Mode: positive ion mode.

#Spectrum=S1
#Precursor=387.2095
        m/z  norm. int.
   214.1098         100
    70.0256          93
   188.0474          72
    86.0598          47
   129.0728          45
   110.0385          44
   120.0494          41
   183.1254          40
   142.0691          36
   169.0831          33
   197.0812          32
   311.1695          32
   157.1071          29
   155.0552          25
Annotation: Small ions: 86.0598 C4H8NO+. Retention time: 2.8 min.

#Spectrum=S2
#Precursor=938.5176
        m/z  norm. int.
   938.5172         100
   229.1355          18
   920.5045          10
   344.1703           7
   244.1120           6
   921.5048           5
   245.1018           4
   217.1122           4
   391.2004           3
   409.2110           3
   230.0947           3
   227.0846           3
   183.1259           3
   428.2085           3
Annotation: Mass differences fit H2O to 920.5045. Retention time: 3.4 min.

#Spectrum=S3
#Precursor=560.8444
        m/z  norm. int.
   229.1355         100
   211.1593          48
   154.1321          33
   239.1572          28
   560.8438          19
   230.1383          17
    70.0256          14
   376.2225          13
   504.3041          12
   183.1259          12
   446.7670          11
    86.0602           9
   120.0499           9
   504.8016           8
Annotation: Small ions: 86.0602 C4H8NO+. Retention time: 3.8 min.

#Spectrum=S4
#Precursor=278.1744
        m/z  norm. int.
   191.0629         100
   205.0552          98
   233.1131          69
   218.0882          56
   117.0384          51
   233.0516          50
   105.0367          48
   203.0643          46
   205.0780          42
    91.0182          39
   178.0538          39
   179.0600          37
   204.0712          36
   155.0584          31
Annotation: Not annotated. Retention time: 3.9 min.

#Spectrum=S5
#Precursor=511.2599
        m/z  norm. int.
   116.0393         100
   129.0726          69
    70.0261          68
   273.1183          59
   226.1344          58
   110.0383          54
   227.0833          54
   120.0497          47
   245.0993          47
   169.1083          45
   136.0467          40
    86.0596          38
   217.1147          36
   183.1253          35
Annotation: Small ions: 169.1083 C7H13N4O+, 86.0596 C4H8NO+. Retention time: 4.0 min.

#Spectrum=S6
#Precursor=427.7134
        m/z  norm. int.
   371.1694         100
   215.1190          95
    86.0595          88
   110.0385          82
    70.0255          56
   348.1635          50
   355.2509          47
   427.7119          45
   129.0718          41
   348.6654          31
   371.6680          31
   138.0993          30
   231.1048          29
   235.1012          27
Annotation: Small ions: 86.0595 C4H8NO+. Retention time: 4.0 min.

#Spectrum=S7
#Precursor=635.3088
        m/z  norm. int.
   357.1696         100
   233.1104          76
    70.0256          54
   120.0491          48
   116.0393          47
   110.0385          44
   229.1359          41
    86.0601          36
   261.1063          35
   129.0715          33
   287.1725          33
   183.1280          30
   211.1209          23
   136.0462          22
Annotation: Small ions: 86.0601 C4H8NO+. Retention time: 4.1 min.

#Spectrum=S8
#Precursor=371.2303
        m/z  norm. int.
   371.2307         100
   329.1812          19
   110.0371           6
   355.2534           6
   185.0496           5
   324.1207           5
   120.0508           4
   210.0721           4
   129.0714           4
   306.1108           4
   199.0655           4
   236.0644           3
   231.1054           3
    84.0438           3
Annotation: Mass differences fit C3H6 to 329.1812. Small ions: 84.0438 C4H6NO+. Retention time: 4.1 min.

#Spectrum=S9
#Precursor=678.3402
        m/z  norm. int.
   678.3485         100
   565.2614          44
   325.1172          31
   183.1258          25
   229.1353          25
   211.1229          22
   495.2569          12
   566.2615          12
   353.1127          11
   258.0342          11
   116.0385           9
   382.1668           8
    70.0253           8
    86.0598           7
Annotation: Small ions: 86.0598 C4H8NO+. Retention time: 4.2 min.

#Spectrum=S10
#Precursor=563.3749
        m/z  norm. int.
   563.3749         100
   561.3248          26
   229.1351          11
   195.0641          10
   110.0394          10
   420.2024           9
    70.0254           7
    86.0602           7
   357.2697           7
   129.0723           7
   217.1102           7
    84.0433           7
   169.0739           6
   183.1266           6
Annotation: Small ions: 86.0602 C4H8NO+. Retention time: 4.3 min.

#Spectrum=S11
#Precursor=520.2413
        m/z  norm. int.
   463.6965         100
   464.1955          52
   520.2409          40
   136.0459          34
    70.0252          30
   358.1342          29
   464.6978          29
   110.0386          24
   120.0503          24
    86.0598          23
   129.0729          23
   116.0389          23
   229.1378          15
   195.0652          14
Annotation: Small ions: 86.0598 C4H8NO+. Retention time: 4.3 min.

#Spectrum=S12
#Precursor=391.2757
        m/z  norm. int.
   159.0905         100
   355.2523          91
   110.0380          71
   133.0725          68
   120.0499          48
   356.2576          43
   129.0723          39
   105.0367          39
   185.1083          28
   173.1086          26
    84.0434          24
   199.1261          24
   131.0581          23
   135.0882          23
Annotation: Mass differences fit 2 H2O to 355.2523. Retention time: 4.3 min.

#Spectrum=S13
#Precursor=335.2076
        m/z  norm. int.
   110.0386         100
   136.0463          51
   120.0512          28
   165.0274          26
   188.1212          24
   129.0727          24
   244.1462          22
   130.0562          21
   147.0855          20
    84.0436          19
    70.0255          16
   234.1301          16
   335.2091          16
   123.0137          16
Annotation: Small ions: 84.0436 C4H6NO+. Retention time: 4.3 min.

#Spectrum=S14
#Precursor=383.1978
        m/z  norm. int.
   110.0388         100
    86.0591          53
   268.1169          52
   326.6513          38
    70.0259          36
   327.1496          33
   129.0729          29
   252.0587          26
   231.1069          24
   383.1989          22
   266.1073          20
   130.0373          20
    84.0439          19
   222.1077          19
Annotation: Best ion formula, uncertain: C22H27N2O4+. Retention time: 4.4 min.

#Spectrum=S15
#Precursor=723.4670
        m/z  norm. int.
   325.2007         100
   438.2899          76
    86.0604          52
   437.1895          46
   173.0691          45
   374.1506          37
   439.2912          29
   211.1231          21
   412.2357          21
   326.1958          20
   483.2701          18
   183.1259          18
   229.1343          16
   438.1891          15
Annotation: Small ions: 86.0604 C4H8NO+. Retention time: 4.5 min.

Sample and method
Organism or sample type: Paenibacillus
Mass spectrometer: impact HD
Study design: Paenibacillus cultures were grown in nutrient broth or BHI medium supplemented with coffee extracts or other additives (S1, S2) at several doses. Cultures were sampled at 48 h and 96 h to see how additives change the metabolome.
Time: 48 h
Treatment: coffee extract
Material: bacterial culture extract
Medium: BHI
Project: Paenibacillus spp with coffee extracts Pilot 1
